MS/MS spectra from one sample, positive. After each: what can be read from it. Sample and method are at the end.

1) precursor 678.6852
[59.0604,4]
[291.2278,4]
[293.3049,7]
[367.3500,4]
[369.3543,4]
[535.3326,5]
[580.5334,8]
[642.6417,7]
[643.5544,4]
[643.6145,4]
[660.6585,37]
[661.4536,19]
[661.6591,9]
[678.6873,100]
Reads as inorganic or metal-containing ion. This scan alone may not settle the call. tR 8.8 min.

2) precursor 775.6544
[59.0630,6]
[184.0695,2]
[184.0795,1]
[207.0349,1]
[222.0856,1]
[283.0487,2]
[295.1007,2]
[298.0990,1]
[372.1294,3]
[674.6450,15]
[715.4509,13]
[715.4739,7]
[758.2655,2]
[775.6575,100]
Best ion formula, uncertain: C47H87N2O6+. Another ion of the same compound would help confirm this. tR 9.0 min.

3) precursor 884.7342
[523.4808,2]
[547.4751,2]
[549.4828,2]
[573.4957,5]
[587.4634,10] [C37H63O5+]
[589.4909,6]
[597.4962,2]
[599.4998,3] [C39H67O4+]
[601.5150,3] [C39H69O4+]
[613.4825,3] [C39H65O5+]
[849.6964,14] [C55H93O6+ (H2O + NH3 lost)]
[867.7045,10] [C55H95O7+ (NH3 lost)]
[867.7382,3]
[884.7227,100] [precursor]
Best ion formula, uncertain: C55H98NO7+. This scan alone may not settle the call. tR 8.9 min.

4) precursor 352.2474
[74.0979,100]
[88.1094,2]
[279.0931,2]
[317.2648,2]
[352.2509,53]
Ion formula C20H34NO4+; adduct and structure open. This scan alone may not settle the call. tR 9.0 min.

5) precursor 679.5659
[59.0627,12]
[60.0642,4]
[161.1341,5]
[175.1446,3]
[233.2218,3]
[293.2172,20]
[311.2237,17]
[369.3536,100] [C27H45+]
[370.3576,17]
[567.2920,4]
[644.5789,10]
[661.5714,6]
[662.4620,10]
[663.4673,3]
Best ion formula, uncertain: C45H75O4+. This scan alone may not settle the call. tR 8.8 min.

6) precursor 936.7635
[309.2183,5] [C20H30NaO+]
[573.4819,5] [C35H66NaO4+]
[575.5042,93]
[597.4931,3]
[599.5092,16]
[601.5170,9]
[619.4706,3]
[619.5217,5]
[621.4864,11] [C39H66NaO4+]
[623.5034,4]
[645.4849,7]
[901.7320,100]
[918.7527,4]
[919.7405,11] [C57H100NaO7+ (NH3 lost)]
Ion formula C57H103NNaO7+; adduct and structure open. Another ion of the same compound would help confirm this. tR 9.1 min.

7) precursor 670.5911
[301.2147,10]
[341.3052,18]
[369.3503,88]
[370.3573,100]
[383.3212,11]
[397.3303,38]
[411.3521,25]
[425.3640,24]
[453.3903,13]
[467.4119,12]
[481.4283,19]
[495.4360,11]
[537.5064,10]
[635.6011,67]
Ion formula C42H81KNO2+; adduct and structure open. Another ion of the same compound would help confirm this. tR 8.9 min.

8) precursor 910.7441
[277.2122,6]
[549.4822,30]
[573.4876,10] [C37H65O4+]
[575.5031,26] [C37H67O4+]
[589.4791,7] [C37H65O5+]
[595.4584,5] [C35H63O7+]
[599.5038,25] [C39H67O4+]
[601.5234,7]
[611.4666,9] [C39H63O5+]
[613.4793,53] [C39H65O5+]
[615.4982,9] [C39H67O5+]
[619.4902,7] [C38H67O6+]
[875.7101,90] [C57H95O6+ (H2O + NH3 lost)]
[893.7169,100] [C57H97O7+ (NH3 lost)]
Likely formula C57H96O7 ([M+NH4]+, ion C57H100NO7+). Likely class: Glycerolipids. tR 9.0 min.

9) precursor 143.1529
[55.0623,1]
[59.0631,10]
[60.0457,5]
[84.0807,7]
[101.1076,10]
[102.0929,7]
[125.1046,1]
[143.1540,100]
Likely formula C8H18N2 ([M+H]+, ion C8H19N2+). tR 8.9 min.

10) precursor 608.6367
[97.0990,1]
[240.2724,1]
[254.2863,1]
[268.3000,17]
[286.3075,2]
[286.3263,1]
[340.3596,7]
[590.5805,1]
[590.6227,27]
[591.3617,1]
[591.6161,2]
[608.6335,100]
Precursor loses H2O to 590.6227. Ranked ion formulas (unconfirmed): C40H82NO2+ 0.89. The first would be C40H81NO2 as [M+H]+. Under C40H82NO2+: peaks explained: 590.6227 C40H80NO+, 268.3000 C18H38N+. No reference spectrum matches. tR 8.9 min.

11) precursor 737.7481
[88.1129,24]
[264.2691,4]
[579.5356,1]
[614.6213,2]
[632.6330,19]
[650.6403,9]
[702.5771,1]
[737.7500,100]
By mass alone: 88.1129 C5H14N+. Ranked ion formulas (unconfirmed): C47H97N2O3+ 0.19. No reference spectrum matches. tR 8.9 min.

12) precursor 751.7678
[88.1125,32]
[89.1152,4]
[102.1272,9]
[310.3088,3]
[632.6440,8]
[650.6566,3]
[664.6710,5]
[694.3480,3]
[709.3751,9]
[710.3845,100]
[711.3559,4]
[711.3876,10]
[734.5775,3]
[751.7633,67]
By mass alone: 102.1272 C6H16N+, 88.1125 C5H14N+. No confident formula. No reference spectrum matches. tR 9.0 min.

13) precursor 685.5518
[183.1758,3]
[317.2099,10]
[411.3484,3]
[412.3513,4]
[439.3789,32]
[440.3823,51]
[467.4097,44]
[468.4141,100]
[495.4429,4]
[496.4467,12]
Best ion formula, uncertain: C45H74NaO3+. Another ion of the same compound would help confirm this. tR 9.0 min.

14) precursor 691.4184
[301.1403,33] [C16H22NaO4+]
[413.2667,100]
[673.6775,2]
[691.4163,44] [precursor]
Best ion formula, uncertain: C40H60NaO8+. This scan alone may not settle the call. tR 9.0 min.

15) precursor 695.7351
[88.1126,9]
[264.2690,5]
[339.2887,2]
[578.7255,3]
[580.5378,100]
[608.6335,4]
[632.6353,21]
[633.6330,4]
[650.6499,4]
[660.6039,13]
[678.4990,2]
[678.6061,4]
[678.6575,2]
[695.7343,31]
Reads as inorganic or metal-containing ion. tR 8.9 min.

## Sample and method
Run type: pooled QC
Method: reversed-phase LC-MS QTOF positive mode
Title: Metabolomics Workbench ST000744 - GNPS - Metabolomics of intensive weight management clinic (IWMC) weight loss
